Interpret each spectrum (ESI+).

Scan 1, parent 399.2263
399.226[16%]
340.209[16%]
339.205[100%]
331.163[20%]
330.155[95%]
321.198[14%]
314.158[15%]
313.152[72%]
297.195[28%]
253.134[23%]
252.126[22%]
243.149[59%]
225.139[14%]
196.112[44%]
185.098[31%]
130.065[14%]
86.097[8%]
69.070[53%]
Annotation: Neutral losses: C2H4O2 to 339.205. Best ion formula, uncertain: C23H31N2O4+. A better scan would help confirm this. Confidence 0.73. tR 7.7 min.

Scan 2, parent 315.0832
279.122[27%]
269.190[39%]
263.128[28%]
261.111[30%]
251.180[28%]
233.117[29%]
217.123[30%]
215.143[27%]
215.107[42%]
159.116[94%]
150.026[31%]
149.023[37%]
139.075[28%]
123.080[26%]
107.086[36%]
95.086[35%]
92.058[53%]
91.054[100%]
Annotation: Best ion formula, uncertain: C12H20KO7+. This ion alone may not settle the call. tR 7.9 min.

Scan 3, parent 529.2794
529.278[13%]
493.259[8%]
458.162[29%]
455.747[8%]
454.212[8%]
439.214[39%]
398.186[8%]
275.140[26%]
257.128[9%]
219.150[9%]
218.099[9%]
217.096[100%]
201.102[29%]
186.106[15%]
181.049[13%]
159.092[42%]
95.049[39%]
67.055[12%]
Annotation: Small ions: 159.092 C10H11N2+, 95.049 C6H7O+, 67.055 C5H7+. Often a marker: 159.092 (tryptophan immonium); isomers are possible. Formula: undetermined. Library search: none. tR 7.8 min.

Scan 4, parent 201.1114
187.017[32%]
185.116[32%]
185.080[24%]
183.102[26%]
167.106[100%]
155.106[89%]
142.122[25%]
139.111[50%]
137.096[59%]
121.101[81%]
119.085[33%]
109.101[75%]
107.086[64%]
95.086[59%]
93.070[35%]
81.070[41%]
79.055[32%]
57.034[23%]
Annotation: Neutral losses: H2O to 183.102, CH2O2 to 155.106, CH2O2 + H2O to 137.096. Ion formula C10H17O4+; adduct and structure open. Confidence 0.95. tR 7.7 min.

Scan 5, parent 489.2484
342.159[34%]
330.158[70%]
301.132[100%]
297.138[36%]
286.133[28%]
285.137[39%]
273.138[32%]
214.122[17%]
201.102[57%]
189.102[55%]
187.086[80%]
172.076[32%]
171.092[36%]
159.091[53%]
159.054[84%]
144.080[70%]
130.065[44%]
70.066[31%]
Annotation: Small ions: 171.092 C11H11N2+, 159.091 C10H11N2+, 144.080 C10H10N+, 130.065 C9H8N+, 70.066 C4H8N+. Often a marker: 159.091 (tryptophan immonium), 130.065 (indole methylene), 70.066 (proline immonium); isomers are possible. Formula: undetermined. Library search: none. tR 7.7 min.

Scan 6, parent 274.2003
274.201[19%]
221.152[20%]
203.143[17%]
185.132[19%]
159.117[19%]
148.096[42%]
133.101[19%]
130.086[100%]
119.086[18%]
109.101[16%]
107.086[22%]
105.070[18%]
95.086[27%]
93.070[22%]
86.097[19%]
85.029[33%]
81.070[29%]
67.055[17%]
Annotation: Assigned ions: 148.096 C6H14NO3+, 130.086 C6H12NO2+, 85.029 C4H5O2+, 81.070 C6H9+. Best ion formula, uncertain: C14H28NO4+. Confidence 0.75. tR 7.7 min.

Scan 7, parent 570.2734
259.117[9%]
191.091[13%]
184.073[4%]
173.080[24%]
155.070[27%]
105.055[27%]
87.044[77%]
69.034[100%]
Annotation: [2M+NH4]+ of C12H20O7, probably Triethyl citrate, CCOC(=O)CC(O)(CC(=O)OCC)C(=O)OCC. This ion alone may not settle the call. Confidence 0.80. tR 7.9 min.

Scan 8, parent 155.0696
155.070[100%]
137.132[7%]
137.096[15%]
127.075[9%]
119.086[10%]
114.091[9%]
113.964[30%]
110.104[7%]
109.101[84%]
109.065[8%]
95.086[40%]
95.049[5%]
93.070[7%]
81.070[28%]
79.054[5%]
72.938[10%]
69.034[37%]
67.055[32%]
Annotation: Neutral losses: CO to 127.075, C2H2O3 to 81.070. Likely formula C8H10O3 ([M+H]+, ion C8H11O3+). tR 7.8 min.

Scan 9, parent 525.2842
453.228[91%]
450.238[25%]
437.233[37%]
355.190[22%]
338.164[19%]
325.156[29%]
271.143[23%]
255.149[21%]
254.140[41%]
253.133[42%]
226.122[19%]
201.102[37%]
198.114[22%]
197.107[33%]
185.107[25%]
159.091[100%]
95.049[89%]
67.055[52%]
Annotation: Best ion formula, uncertain: C32H37N4O3+. Confidence 0.78. tR 8.0 min.

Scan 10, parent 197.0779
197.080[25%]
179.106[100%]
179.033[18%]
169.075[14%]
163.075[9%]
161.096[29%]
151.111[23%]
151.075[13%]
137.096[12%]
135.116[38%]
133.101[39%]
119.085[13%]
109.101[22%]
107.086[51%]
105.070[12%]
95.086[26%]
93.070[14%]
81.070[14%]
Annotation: Assigned ions: 105.070 C8H9+, 95.086 C7H11+, 93.070 C7H9+, 81.070 C6H9+. Best ion formula, uncertain: C8H14NaO4+. Much of the strong signal is not assigned to this ion. tR 7.7 min.

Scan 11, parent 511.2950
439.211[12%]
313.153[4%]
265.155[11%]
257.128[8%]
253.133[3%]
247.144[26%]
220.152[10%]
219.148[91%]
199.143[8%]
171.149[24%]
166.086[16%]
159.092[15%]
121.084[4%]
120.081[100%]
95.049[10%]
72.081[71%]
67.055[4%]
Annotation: Small ions: 159.092 C10H11N2+, 120.081 C8H10N+, 95.049 C6H7O+, 72.081 C4H10N+. Often a marker: 159.092 (tryptophan immonium), 120.081 (phenylalanine immonium); isomers are possible. Formula: undetermined. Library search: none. tR 7.9 min.

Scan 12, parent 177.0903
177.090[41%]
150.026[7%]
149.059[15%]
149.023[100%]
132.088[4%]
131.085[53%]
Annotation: Neutral losses: C2H4 to 149.059, CH2O2 to 131.085. Ion formula C11H13O2+; adduct and structure open. tR 7.9 min.

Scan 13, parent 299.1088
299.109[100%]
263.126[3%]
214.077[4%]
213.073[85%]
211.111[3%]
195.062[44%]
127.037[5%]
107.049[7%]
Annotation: Main product ions: 213.073 C8H14NaO5+, 195.062 C8H12NaO4+, 107.049 C7H7O+. Tentatively 3R-[3R-(3R-Hydroxybutyryloxy)-butyryloxy)buteric acid, CC(O)CC(=O)OC(C)CC(=O)OC(C)CC(=O)O (C12H20O7, [M+Na]+). Confidence 0.69. tR 7.8 min.
Candidates for C12H20O7 [M+Na]+, with the chance of each: 3R-[3R-(3R-Hydroxybutyryloxy)-butyryloxy)buteric acid, CC(O)CC(=O)OC(C)CC(=O)OC(C)CC(=O)O 69%; something else 31%

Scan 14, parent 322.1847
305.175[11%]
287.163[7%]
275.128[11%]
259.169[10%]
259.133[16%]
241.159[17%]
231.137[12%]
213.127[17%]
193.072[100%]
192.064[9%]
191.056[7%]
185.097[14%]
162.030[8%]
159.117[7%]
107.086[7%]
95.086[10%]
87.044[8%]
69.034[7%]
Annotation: Ion formula C14H28NO7+; adduct and structure open. A better scan would help confirm this. tR 7.8 min.

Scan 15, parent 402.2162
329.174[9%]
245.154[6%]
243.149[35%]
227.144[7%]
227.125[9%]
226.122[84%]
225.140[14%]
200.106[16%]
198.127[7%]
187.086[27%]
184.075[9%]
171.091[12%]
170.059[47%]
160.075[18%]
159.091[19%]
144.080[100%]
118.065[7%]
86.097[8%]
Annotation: Small ions: 171.091 C11H11N2+, 159.091 C10H11N2+, 144.080 C10H10N+, 118.065 C8H8N+, 86.097 C5H12N+. Often a marker: 159.091 (tryptophan immonium); isomers are possible. Ranked ion formulas (unconfirmed): C25H28N3O2+ (score 0.55, explains 83%). If right, neutral C25H27N3O2, [M+H]+. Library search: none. tR 7.7 min.

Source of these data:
Listed for the study as a whole: Bacteria, Fungi
Acquired on: Q Exactive Plus
Study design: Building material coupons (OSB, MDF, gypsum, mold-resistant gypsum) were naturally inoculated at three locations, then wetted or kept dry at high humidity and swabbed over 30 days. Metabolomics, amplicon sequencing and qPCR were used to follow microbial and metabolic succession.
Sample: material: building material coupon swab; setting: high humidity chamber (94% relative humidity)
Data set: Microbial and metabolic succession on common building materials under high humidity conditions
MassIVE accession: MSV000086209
